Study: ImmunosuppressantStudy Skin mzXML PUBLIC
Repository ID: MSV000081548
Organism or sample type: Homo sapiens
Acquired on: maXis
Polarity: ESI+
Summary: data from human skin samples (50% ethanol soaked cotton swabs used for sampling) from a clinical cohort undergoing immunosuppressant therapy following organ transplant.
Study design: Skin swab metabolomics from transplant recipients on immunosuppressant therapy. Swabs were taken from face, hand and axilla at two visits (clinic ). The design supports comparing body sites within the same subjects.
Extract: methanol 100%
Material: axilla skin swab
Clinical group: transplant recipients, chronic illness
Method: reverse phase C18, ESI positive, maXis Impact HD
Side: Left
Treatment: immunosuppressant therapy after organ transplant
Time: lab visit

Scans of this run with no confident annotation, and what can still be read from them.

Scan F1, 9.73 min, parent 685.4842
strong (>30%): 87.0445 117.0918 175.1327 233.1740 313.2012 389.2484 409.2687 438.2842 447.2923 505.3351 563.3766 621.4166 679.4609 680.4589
By mass alone: 117.0918 C6H13O2+, 87.0445 C4H7O2+.

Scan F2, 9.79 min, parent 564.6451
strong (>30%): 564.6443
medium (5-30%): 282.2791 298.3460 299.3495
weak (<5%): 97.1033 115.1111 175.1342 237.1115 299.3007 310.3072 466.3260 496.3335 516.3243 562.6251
Ion formula probably C39H82N+.

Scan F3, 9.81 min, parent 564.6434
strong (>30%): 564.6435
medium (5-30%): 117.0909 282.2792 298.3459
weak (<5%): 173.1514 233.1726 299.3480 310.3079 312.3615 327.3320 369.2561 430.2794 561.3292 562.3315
Ion formula probably C39H82N+.

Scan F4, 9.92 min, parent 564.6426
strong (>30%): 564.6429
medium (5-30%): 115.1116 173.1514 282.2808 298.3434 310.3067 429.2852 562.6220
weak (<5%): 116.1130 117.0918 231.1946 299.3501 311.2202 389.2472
Ion formula probably C39H82N+. A better scan would help confirm this.
